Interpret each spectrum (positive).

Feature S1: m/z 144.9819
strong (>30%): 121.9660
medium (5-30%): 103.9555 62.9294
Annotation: Reads as inorganic or metal-containing ion. Retention 8.4 min.

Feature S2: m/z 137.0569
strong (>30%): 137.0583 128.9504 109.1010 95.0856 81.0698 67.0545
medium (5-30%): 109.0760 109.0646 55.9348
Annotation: Best ion formula, uncertain: C6H10NaO2+. Possibly formed in the source. Retention 8.8 min.

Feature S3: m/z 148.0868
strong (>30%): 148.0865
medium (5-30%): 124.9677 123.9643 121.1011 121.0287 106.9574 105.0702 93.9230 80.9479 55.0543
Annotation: Best ion formula, uncertain: C8H10N3+. This scan alone may not settle the call. Retention 8.7 min.

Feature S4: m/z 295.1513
strong (>30%): 295.1513 [C14H24NaO5+ (precursor)] 237.1096 [C11H18NaO4+] 195.0993 [C9H16NaO3+] 179.0677 [C8H12NaO3+] 123.0416 [C5H8NaO2+] 90.9764
medium (5-30%): 207.0995 [C10H16NaO3+] 181.0831 [C8H14NaO3+] 180.0704 179.1040 [C9H16NaO2+] 158.9643 137.0571 [C6H10NaO2+]
Annotation: Best ion formula, uncertain: C14H24NaO5+. Retention 8.4 min.

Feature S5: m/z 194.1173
strong (>30%): 194.1174 [C11H16NO2+ (precursor)] 135.0439 [C8H7O2+]
medium (5-30%): 58.0655 [C3H8N+]
weak (<5%): 136.0472
Annotation: Tentatively (4-carboxyphenyl)methyl-trimethylazanium, C[N+](C)(C)Cc1ccc(C(=O)O)cc1 (C11H16NO2, [M]+). Retention 8.6 min.
Ranked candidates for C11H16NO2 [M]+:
(4-carboxyphenyl)methyl-trimethylazanium, C[N+](C)(C)Cc1ccc(C(=O)O)cc1: 57%
(3-carboxyphenyl)methyl-trimethylazanium, C[N+](C)(C)Cc1cccc(C(=O)O)c1: 6%
other: 37%

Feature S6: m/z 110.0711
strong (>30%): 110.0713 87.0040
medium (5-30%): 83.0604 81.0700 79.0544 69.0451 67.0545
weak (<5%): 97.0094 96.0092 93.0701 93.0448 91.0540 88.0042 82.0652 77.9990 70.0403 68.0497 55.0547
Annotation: Likely formula C5H7N3 ([M+H]+, ion C5H8N3+). Retention 9.3 min.

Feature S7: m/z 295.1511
strong (>30%): 295.1513 [C14H24NaO5+ (precursor)] 237.1096 [C11H18NaO4+] 195.0990 [C9H16NaO3+] 179.0678 [C8H12NaO3+] 123.0415 [C5H8NaO2+]
medium (5-30%): 238.1124 207.0998 [C10H16NaO3+] 181.0840 [C8H14NaO3+] 137.0575 [C6H10NaO2+] 116.9060 90.9769
Annotation: Likely formula C14H24O5 ([M+Na]+, ion C14H24NaO5+). Retention 10.5 min.
Ranked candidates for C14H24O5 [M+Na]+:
CC(CC1COC(C)(C)O1)C1OC(C)(C)OC1C=O: 10%
CC=CC1OC(C)(C)OC1C(O)C1COC(C)(C)O1: 5%
other: 85%

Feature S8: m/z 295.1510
strong (>30%): 295.1513 [C14H24NaO5+ (precursor)] 237.1098 [C11H18NaO4+] 195.0988 [C9H16NaO3+] 179.0680 [C8H12NaO3+] 123.0415 [C5H8NaO2+]
medium (5-30%): 221.1147 [C11H18NaO3+] 207.0997 [C10H16NaO3+] 158.9641 137.0576 [C6H10NaO2+] 90.9770
Annotation: Likely formula C14H24O5 ([M+Na]+, ion C14H24NaO5+). Retention 9.5 min.
Ranked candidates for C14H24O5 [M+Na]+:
CC(CC1COC(C)(C)O1)C1OC(C)(C)OC1C=O: 10%
CC=CC1OC(C)(C)OC1C(O)C1COC(C)(C)O1: 5%
other: 85%

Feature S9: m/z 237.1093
strong (>30%): 237.1096 [C11H18NaO4+ (precursor)] 179.0674 [C8H12NaO3+]
medium (5-30%): 177.0875 [C9H14NaO2+] 127.8424 123.0414 [C5H8NaO2+] 109.0650 [C7H9O+] 68.0554
Annotation: Likely formula C11H18O4 ([M+Na]+, ion C11H18NaO4+). Retention 8.7 min.

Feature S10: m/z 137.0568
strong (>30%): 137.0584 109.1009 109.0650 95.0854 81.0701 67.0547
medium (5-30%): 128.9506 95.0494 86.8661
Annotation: Best ion formula, uncertain: C6H10NaO2+. Possibly formed in the source. Retention 9.3 min.

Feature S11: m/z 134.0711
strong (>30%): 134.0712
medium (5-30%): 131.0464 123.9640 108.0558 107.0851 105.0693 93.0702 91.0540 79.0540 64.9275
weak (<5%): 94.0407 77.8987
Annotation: The ion is C7H8N3+. This scan alone may not settle the call. Retention 8.7 min.

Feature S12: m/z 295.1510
strong (>30%): 295.1510 [C14H24NaO5+ (precursor)] 237.1095 [C11H18NaO4+] 195.0990 [C9H16NaO3+] 179.0675 [C8H12NaO3+] 123.0414 [C5H8NaO2+]
medium (5-30%): 238.1131 223.0936 [C10H16NaO4+] 221.1145 [C11H18NaO3+] 207.0993 [C10H16NaO3+] 181.0834 [C8H14NaO3+] 158.9637 137.0573 [C6H10NaO2+] 90.9766
weak (<5%): 165.0892 [C8H14NaO2+] 103.0837
Annotation: Likely formula C14H24O5 ([M+Na]+, ion C14H24NaO5+). Retention 8.9 min.
Ranked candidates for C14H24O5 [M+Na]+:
CC(CC1COC(C)(C)O1)C1OC(C)(C)OC1C=O: 10%
CC=CC1OC(C)(C)OC1C(O)C1COC(C)(C)O1: 5%
other: 85%

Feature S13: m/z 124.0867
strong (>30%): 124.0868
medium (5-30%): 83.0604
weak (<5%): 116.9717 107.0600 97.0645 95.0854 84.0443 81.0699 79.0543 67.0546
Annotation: The ion is C6H10N3+. Retention 8.8 min.

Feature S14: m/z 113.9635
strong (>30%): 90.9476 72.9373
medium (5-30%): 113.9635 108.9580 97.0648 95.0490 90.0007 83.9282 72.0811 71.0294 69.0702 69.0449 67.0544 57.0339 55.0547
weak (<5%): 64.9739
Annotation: Likely iron adduct ion: FeC2H4NO+. Retention 8.6 min.

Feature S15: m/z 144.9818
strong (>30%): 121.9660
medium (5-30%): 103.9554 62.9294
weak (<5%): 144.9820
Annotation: Reads as inorganic or metal-containing ion. Retention 8.9 min.

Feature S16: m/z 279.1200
strong (>30%): 279.1199 [C13H20NaO5+ (precursor)]
medium (5-30%): 221.1145 [C11H18NaO3+] 203.9336 135.9601 123.0420 [C5H8NaO2+] 67.9183
Annotation: Best ion formula, uncertain: C13H20NaO5+. This scan alone may not settle the call. Retention 8.5 min.

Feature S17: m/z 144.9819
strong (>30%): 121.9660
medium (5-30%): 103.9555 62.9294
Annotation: Reads as inorganic or metal-containing ion. Retention 9.9 min.

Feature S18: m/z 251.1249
strong (>30%): 251.1248 [C12H20NaO4+ (precursor)] 193.0833 [C9H14NaO3+]
medium (5-30%): 194.0856
weak (<5%): 57.3798
Annotation: Likely formula C12H20O4 ([M+Na]+, ion C12H20NaO4+). Retention 11.2 min.

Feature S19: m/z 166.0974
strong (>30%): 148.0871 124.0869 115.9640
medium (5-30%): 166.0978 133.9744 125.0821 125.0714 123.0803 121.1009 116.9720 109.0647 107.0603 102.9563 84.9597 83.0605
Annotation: Likely formula C8H11N3O ([M+H]+, ion C8H12N3O+). Retention 8.5 min.

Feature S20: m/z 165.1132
strong (>30%): 165.1134 [C8H13N4+ (precursor)] 148.0866 [C8H10N3+] 124.0867 [C6H10N3+] 115.9638 107.0604 [C6H7N2+]
medium (5-30%): 147.0801 138.0752 133.9746 125.0819 [C5H9N4+] 123.0802 116.9719 109.1009 99.8535 95.0851 85.1183 83.0604 [C4H7N2+] 66.0616 59.0608 [C2H7N2+]
Annotation: Best ion formula, uncertain: C8H13N4+. Retention 8.8 min.

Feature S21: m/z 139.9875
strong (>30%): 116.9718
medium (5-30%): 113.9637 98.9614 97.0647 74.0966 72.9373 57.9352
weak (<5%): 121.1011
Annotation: Reads as inorganic or metal-containing ion. Retention 9.0 min.

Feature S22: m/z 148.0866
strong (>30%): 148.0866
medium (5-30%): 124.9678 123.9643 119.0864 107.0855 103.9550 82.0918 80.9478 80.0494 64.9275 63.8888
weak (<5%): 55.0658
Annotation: Best ion formula, uncertain: C8H10N3+. This scan alone may not settle the call. Retention 9.2 min.

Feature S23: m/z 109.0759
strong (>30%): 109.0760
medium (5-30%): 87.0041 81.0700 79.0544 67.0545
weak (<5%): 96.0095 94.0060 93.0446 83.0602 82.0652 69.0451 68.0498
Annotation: Likely formula C6H8N2 ([M+H]+, ion C6H9N2+). Retention 9.3 min.

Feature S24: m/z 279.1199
strong (>30%): 279.1200 [C13H20NaO5+ (precursor)]
medium (5-30%): 221.1141 [C11H18NaO3+] 149.0227 [C8H5O3+] 123.0414 [C5H8NaO2+] 56.0022
Annotation: Best ion formula, uncertain: C13H20NaO5+. This scan alone may not settle the call. Retention 9.0 min.

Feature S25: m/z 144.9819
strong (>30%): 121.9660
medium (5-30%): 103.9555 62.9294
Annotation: Reads as inorganic or metal-containing ion. Retention 9.4 min.

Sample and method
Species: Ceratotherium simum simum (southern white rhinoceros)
Acquired on: Q Exactive
Preparation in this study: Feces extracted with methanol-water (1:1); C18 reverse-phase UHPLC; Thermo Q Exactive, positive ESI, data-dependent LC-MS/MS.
Material: feces
Latitude and longitude as deposited: 32.88 N, 117.23 W
Extract: methanol-water (1:1)
Sex: female
Setting: zoo
Method: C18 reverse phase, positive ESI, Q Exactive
Health: healthy
Project: SD Zoo - Rhino fecal samples 2019
